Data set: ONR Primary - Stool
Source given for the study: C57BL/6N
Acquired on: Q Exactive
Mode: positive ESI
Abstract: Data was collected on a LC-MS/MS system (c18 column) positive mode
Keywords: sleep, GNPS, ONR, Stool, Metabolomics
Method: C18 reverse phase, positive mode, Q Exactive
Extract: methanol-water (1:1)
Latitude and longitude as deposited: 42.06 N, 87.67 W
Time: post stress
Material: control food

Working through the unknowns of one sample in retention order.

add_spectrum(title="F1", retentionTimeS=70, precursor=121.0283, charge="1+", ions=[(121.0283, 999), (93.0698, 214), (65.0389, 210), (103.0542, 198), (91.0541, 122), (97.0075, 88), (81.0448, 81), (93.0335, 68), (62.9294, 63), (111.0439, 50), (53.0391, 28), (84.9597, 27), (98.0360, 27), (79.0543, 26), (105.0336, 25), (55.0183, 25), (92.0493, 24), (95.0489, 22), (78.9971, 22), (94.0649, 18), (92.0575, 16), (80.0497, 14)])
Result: Ion formula C7H5O2+; adduct and structure open.

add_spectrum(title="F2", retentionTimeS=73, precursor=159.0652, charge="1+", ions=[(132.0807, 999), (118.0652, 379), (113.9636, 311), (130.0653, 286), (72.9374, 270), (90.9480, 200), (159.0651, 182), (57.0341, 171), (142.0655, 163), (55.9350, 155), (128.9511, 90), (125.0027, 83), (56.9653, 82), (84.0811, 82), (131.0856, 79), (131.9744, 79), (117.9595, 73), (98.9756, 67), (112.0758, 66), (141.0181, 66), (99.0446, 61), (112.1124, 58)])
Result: Best ion formula, uncertain: C7H11O4+. A better scan would help confirm this.

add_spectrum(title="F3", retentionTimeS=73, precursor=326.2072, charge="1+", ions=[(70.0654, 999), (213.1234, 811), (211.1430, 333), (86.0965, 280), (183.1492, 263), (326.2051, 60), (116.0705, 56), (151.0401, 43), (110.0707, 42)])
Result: [M+H]+ of C16H27N3O4; a weak lead is Ile-Pro-Pro, CCC(C)C(N)C(=O)N1CCCC1C(=O)N1CCCC1C(=O)O or something close to it. Class: Polypeptides.
Annotated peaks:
  m/z 70.0654 C4H8N+
  m/z 86.0965 C5H12N+
  m/z 110.0707 C5H8N3+
  m/z 116.0705 C5H10NO2+
  m/z 183.1492 C10H19N2O+
  m/z 211.1430 C11H19N2O2+
  m/z 213.1234 C10H17N2O3+
  m/z 326.2051 C16H28N3O4+ (precursor)
Candidates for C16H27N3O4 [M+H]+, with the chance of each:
  Ile-Pro-Pro, CCC(C)C(N)C(=O)N1CCCC1C(=O)N1CCCC1C(=O)O 0.56
  Leu-Pro-Pro, CC(C)CC(N)C(=O)N1CCCC1C(=O)N1CCCC1C(=O)O 0.13
  something else 0.31

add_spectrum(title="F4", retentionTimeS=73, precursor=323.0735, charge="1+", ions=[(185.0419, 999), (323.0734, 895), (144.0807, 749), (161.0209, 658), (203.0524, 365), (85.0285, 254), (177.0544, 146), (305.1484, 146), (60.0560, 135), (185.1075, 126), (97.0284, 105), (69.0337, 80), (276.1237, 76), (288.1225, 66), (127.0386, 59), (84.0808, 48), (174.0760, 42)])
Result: [M+Na]+ of C13H16O8; a weak lead is Benzoic acid + 1O, O-Hex, O=C(O)c1ccccc1OC1OC(CO)C(O)C(O)C1O or something close to it. Class: Organooxygen compounds.
Annotated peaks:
  m/z 69.0337 C4H5O+
  m/z 85.0285 C4H5O2+
  m/z 97.0284 C5H5O2+
  m/z 127.0386 C6H7O3+
  m/z 161.0209 C7H6NaO3+
  m/z 177.0544 C10H9O3+
  m/z 185.0419 C6H10NaO5+
  m/z 203.0524 C6H12NaO6+
  m/z 323.0734 C13H16NaO8+ (precursor)

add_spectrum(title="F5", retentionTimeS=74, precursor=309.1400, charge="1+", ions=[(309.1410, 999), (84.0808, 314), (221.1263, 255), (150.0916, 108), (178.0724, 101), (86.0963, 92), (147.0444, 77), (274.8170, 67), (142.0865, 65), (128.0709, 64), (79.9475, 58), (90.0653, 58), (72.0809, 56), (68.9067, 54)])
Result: Low-mass fragments fit 150.0916 C9H12NO+, 142.0865 C7H12NO2+, 128.0709 C6H10NO2+, 86.0963 C5H12N+, 84.0808 C5H10N+, 72.0809 C4H10N+. Ranked ion formulas (unconfirmed): C10H21N4O7+, score 0.36. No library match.

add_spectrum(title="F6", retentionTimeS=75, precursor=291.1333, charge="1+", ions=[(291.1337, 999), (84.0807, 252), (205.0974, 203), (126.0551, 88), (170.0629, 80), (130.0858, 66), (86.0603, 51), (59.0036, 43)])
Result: Best ion formula, uncertain: C15H19N2O4+.
Annotated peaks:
  m/z 84.0807 C5H10N+
  m/z 86.0603 C4H8NO+
  m/z 126.0551 C6H8NO2+
  m/z 130.0858 C6H12NO2+
  m/z 205.0974 C11H13N2O2+
  m/z 291.1337 C15H19N2O4+ (precursor)

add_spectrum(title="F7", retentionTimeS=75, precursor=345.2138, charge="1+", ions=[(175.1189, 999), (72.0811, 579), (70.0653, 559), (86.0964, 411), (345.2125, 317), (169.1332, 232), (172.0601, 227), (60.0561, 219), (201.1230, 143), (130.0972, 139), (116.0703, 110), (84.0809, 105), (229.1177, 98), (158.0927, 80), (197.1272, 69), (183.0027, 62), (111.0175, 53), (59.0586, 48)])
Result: Best ion formula, uncertain: C15H29N4O5+.
Annotated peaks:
  m/z 70.0653 C4H8N+
  m/z 72.0811 C4H10N+
  m/z 84.0809 C5H10N+
  m/z 86.0964 C5H12N+
  m/z 116.0703 C5H10NO2+
  m/z 130.0972 C5H12N3O+
  m/z 158.0927 C6H12N3O2+
  m/z 169.1332 C9H17N2O+
  m/z 172.0601 C7H10NO4+
  m/z 175.1189 C6H15N4O2+
  m/z 201.1230 C9H17N2O3+
  m/z 229.1177 C10H17N2O4+
  m/z 345.2125 C15H29N4O5+ (precursor)
Candidates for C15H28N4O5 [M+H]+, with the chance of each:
  N=C(N)NCCCC(NC(=O)CCCCCCCC(=O)O)C(=O)O (in silico) 0.14
  something else 0.86

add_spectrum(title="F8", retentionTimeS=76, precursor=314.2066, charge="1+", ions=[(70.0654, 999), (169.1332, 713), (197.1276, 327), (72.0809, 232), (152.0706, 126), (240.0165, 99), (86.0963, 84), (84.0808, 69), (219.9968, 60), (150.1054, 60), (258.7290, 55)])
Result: Likely Pro-Val-Val, CC(C)C(NC(=O)C(NC(=O)C1CCCN1)C(C)C)C(=O)O or a close isomer (C15H27N3O4, [M+H]+).
Annotated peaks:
  m/z 70.0654 C4H8N+
  m/z 72.0809 C4H10N+
  m/z 84.0808 C5H10N+
  m/z 86.0963 C5H12N+
  m/z 152.0706 C8H10NO2+
  m/z 169.1332 C9H17N2O+
  m/z 197.1276 C10H17N2O2+
Candidates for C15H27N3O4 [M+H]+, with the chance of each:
  Pro-Val-Val, CC(C)C(NC(=O)C(NC(=O)C1CCCN1)C(C)C)C(=O)O 0.73
  something else 0.27

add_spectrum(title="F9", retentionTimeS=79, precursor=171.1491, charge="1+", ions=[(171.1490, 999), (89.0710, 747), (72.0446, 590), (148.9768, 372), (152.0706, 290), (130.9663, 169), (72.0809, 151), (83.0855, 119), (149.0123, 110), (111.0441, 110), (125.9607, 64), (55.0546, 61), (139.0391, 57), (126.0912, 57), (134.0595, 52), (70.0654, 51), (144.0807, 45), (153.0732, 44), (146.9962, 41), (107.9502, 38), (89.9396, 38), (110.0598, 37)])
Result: Tentatively 3-Cyclohexyl-1,1-dimethylurea, CN(C)C(=O)NC1CCCCC1 (C9H18N2O, [M+H]+).
Annotated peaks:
  m/z 55.0546 C4H7+
  m/z 70.0654 C4H8N+
  m/z 72.0446 C3H6NO+
  m/z 72.0809 C4H10N+
  m/z 83.0855 C6H11+
  m/z 89.0710 C3H9N2O+
  m/z 126.0912 C7H12NO+
  m/z 171.1490 C9H19N2O+ (precursor)
Candidates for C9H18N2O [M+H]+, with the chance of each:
  3-Cyclohexyl-1,1-dimethylurea, CN(C)C(=O)NC1CCCCC1 0.55
  something else 0.45

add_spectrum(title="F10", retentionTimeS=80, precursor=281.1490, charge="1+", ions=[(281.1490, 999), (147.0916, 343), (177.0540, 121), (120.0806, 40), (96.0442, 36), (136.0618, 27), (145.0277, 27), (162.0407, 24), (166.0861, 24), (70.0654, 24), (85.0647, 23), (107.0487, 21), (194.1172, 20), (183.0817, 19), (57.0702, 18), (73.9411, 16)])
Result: C14H21N2O4+; most likely C14H20N2O4 as [M+H]+. No structure assigned. A better scan would help confirm this.
Annotated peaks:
  m/z 57.0702 C4H9+
  m/z 70.0654 C4H8N+
  m/z 85.0647 C5H9O+
  m/z 96.0442 C5H6NO+
  m/z 107.0487 C7H7O+
  m/z 120.0806 C8H10N+
  m/z 145.0277 C9H5O2+
  m/z 147.0916 C9H11N2+
  m/z 166.0861 C9H12NO2+
  m/z 177.0540 C10H9O3+
  m/z 194.1172 C11H16NO2+
  m/z 281.1490 C14H21N2O4+ (precursor)

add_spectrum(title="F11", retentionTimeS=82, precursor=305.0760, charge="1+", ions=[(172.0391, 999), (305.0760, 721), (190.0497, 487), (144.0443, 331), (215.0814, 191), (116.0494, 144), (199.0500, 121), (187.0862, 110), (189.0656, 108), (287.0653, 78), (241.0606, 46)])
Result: [M+H]+ of C14H12N2O6; a weak lead is 2-(2-oxo-1,2-dihydroquinoline-4-carboxamido)succinic acid, O=C(O)CC(NC(=O)c1cc(O)nc2ccccc12)C(=O)O or something close to it.
Annotated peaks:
  m/z 116.0494 C8H6N+
  m/z 144.0443 C9H6NO+
  m/z 172.0391 C10H6NO2+
  m/z 187.0862 C11H11N2O+
  m/z 189.0656 C10H9N2O2+
  m/z 190.0497 C10H8NO3+
  m/z 199.0500 C11H7N2O2+
  m/z 215.0814 C12H11N2O2+
  m/z 241.0606 C13H9N2O3+
  m/z 287.0653 C14H11N2O5+
  m/z 305.0760 C14H13N2O6+ (precursor)
Candidates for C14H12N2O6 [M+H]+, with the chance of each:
  2-(2-oxo-1,2-dihydroquinoline-4-carboxamido)succinic acid, O=C(O)CC(NC(=O)c1cc(O)nc2ccccc12)C(=O)O 0.30
  something else 0.70

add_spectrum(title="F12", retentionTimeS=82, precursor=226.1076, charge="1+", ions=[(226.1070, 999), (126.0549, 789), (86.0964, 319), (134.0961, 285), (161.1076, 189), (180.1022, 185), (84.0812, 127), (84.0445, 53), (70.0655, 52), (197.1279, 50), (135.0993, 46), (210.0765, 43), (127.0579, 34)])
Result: C11H16NO4+; most likely C11H15NO4 as [M+H]+. No structure assigned.
Annotated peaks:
  m/z 70.0655 C4H8N+
  m/z 84.0445 C4H6NO+
  m/z 84.0812 C5H10N+
  m/z 86.0964 C5H12N+
  m/z 126.0549 C6H8NO2+
  m/z 134.0961 C9H12N+
  m/z 180.1022 C10H14NO2+
  m/z 210.0765 C10H12NO4+
  m/z 226.1070 C11H16NO4+ (precursor)
Candidates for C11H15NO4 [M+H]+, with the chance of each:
  5-(3-hydroxy-2-methyl-4-oxo-1-pyridinyl)pentanoic acid, Cc1c(O)c(=O)ccn1CCCCC(=O)O 0.15
  something else 0.85

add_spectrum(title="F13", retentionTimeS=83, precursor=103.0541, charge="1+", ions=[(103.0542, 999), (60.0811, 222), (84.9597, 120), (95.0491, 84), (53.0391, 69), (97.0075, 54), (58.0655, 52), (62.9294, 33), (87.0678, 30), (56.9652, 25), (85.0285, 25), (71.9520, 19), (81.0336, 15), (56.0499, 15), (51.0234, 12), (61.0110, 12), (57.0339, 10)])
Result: Ion formula C8H7+; adduct and structure open.

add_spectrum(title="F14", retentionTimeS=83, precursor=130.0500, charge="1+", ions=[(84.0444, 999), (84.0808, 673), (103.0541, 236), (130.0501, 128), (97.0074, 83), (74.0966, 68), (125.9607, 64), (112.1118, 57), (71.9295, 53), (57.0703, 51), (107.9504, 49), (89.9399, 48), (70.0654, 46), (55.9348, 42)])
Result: Tentatively Pyroglutamic acid, O=C1CCC(C(=O)O)N1 (C5H7NO3, [M+H]+).
Annotated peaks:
  m/z 84.0444 C4H6NO+
  m/z 130.0501 C5H8NO3+ (precursor)
Candidates, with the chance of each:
  Pyroglutamic acid, O=C1CCC(C(=O)O)N1 as [M+H]+ 0.69
  glutamic acid, NC(CCC(=O)O)C(=O)O as [M+H-H2O]+ 0.09
  something else 0.22

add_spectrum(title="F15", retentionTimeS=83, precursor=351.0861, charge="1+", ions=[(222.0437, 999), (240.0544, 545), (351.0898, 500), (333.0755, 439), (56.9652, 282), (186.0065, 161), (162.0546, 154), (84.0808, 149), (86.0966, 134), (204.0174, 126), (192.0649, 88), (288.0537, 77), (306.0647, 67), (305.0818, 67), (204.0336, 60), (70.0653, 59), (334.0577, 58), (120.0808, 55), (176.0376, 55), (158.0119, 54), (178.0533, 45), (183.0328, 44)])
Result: Losses from the precursor: H2O to 333.0755, C5H7NO3 to 222.0437. Low-mass fragments fit 120.0808 C8H10N+, 86.0966 C5H12N+, 84.0808 C5H10N+, 70.0653 C4H8N+. Ranked ion formulas (unconfirmed): C12H19N2O8S+, score 0.22. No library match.

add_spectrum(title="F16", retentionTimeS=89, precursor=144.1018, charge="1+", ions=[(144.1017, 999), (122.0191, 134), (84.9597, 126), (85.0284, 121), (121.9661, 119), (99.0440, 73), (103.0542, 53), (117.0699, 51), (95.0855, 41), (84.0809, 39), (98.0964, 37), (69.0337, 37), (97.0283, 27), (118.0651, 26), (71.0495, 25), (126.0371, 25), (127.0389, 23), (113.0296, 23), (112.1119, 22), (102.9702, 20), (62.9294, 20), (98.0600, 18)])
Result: Best ion formula, uncertain: C7H14NO2+. This spectrum alone may not be enough to confirm it.

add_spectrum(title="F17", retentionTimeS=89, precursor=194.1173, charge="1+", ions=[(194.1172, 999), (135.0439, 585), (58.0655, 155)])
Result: [M]+ of C11H16NO2; a weak lead is (4-carboxyphenyl)methyl-trimethylazanium, C[N+](C)(C)Cc1ccc(C(=O)O)cc1 or something close to it.
Annotated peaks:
  m/z 58.0655 C3H8N+
  m/z 135.0439 C8H7O2+
  m/z 194.1172 C11H16NO2+ (precursor)
Candidates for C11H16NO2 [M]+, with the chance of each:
  (4-carboxyphenyl)methyl-trimethylazanium, C[N+](C)(C)Cc1ccc(C(=O)O)cc1 0.49
  (3-carboxyphenyl)methyl-trimethylazanium, C[N+](C)(C)Cc1cccc(C(=O)O)c1 0.06
  something else 0.45

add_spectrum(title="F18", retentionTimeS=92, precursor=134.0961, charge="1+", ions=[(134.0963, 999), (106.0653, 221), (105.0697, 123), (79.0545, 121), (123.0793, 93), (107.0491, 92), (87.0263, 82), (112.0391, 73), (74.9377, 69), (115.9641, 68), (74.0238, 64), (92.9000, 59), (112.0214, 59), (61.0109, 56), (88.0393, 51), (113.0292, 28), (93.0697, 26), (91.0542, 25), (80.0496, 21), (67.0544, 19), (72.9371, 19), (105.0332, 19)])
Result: Ion formula C9H12N+; adduct and structure open.

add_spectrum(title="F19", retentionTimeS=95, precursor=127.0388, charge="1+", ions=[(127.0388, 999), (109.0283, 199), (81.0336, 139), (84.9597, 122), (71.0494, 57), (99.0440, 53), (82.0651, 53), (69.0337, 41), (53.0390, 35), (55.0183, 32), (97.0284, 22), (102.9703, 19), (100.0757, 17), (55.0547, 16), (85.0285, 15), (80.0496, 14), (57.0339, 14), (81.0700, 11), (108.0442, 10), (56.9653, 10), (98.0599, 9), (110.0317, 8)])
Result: Best ion formula, uncertain: C6H7O3+.
Annotated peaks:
  m/z 53.0390 C4H5+
  m/z 55.0183 C3H3O+
  m/z 55.0547 C4H7+
  m/z 57.0339 C3H5O+
  m/z 69.0337 C4H5O+
  m/z 71.0494 C4H7O+
  m/z 81.0336 C5H5O+
  m/z 85.0285 C4H5O2+
  m/z 97.0284 C5H5O2+
  m/z 99.0440 C5H7O2+
  m/z 109.0283 C6H5O2+
  m/z 127.0388 C6H7O3+ (precursor)

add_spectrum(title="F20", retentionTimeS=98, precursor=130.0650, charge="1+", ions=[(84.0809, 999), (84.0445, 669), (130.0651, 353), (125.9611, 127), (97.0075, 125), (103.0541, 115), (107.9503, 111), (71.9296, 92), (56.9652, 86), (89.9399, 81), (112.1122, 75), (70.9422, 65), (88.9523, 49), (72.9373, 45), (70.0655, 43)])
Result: Best ion formula, uncertain: C9H8N+. Possibly formed in the source. Some main peaks are unassigned, so the spectrum may be mixed.

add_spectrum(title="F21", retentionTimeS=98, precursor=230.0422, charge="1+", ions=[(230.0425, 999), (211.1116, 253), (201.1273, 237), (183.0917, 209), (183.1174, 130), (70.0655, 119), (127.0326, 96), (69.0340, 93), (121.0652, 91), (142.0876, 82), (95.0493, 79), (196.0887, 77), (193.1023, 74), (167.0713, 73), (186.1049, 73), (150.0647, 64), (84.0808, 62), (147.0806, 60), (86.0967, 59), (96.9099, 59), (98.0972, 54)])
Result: Best ion formula, uncertain: C10H9NNaO4+. This ion alone may not settle the call.

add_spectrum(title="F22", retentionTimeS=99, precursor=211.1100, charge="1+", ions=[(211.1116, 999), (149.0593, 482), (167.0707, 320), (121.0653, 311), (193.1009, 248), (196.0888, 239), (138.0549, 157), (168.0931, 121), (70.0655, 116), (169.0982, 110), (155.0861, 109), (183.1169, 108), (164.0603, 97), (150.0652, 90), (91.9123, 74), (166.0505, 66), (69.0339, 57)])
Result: Low-mass fragments fit 167.0707 C9H11O3+, 155.0861 C12H11+, 121.0653 C8H9O+, 70.0655 C4H8N+, 69.0339 C4H5O+. No formula scored well. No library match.
